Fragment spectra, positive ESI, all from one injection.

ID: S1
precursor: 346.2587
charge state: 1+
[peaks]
346.2591 100 (C18H36NO5+ precursor)
328.2495 6 (C18H34NO4+ (H2O lost))
311.2220 7 (C18H31O4+ (H2O + NH3 lost))
293.2116 14 (C18H29O3+ (2 H2O + NH3 lost))
292.2262 3
232.1546 19 (C11H22NO4+)
214.1436 14 (C11H20NO3+)
211.1326 33
207.8818 3
196.1332 24
193.1224 5
184.1335 5 (C10H18NO2+)
173.1173 35 (C9H17O3+)
160.1334 35 (C8H18NO2+)
155.1065 24 (C9H15O2+)
149.0973 3 (C10H13O+)
142.1229 29 (C8H16NO+)
139.1118 21 (C9H15O+)
130.1226 7 (C7H16NO+)
125.0963 8 (C8H13O+)
119.0864 4 (C9H11+)
116.0708 4 (C5H10NO2+)
109.1015 8 (C8H13+)
99.0809 9 (C6H11O+)
95.0860 5 (C7H11+)
86.0970 4 (C5H12N+)
83.0867 3 (C6H11+)
-> Likely formula C18H35NO5 ([M+H]+, ion C18H36NO5+). (p = 0.87). tR 229 s.

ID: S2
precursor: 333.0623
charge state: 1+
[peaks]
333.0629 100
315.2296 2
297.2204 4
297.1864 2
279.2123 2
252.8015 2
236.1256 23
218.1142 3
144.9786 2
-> The ion is C12H14N4NaO4S+. This ion alone may not settle the call. tR 231 s.

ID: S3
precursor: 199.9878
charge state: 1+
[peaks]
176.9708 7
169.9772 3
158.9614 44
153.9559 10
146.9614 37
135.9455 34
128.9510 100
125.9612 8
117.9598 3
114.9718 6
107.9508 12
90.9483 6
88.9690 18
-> Likely inorganic or metal-containing ion. (p = 0.80). tR 227 s.

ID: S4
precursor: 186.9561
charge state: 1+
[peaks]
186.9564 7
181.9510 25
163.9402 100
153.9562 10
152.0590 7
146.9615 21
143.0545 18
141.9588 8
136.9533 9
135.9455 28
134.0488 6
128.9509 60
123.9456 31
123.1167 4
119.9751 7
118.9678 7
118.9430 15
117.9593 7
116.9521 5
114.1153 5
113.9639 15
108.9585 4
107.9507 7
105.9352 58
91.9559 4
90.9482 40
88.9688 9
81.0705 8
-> Likely inorganic or metal-containing ion. (p = 0.80). tR 225 s.

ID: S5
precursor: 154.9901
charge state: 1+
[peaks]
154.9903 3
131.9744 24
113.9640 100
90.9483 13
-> Likely inorganic or metal-containing ion. (p = 0.80). tR 230 s.

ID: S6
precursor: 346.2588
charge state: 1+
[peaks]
346.2591 100 (C18H36NO5+ precursor)
328.2451 17
311.2214 9
310.2376 7 (C18H32NO3+ (2 H2O lost))
303.0518 6
293.2118 11 (C18H29O3+ (2 H2O + NH3 lost))
283.2477 6
232.1541 22 (C11H22NO4+)
214.1435 15 (C11H20NO3+)
211.1329 43
196.1345 28
193.1225 10
190.0581 5
189.1119 7 (C9H17O4+)
184.1331 7 (C10H18NO2+)
173.1169 40 (C9H17O3+)
160.1335 32 (C8H18NO2+)
155.1065 25 (C9H15O2+)
142.1226 35 (C8H16NO+)
139.1118 21 (C9H15O+)
130.1232 9 (C7H16NO+)
125.0959 13 (C8H13O+)
112.1130 6 (C7H14N+)
109.1013 15 (C8H13+)
99.0809 19 (C6H11O+)
83.0860 7 (C6H11+)
-> Likely formula C18H35NO5 ([M+H]+, ion C18H36NO5+). (p = 0.87). tR 223 s.

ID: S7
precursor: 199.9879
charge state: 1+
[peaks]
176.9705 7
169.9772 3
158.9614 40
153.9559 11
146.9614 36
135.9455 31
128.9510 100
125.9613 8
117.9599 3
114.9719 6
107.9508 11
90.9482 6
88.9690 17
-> Likely inorganic or metal-containing ion. (p = 0.80). tR 222 s.

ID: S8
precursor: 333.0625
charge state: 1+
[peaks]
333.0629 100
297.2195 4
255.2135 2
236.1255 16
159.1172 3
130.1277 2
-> The ion is C12H14N4NaO4S+. This ion alone may not settle the call. tR 226 s.

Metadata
Sample origin: Mus musculus
Mass spectrometer: Q Exactive
This injection: time: day 33; material: feces; treatment: iron-supplemented diet (0.6% Fe); extract: methanol-water (4:1); health: healthy; method: C18 reverse phase, ESI positive, Q Exactive, microflow
Dataset: 09182020 Mouse diet study microflow
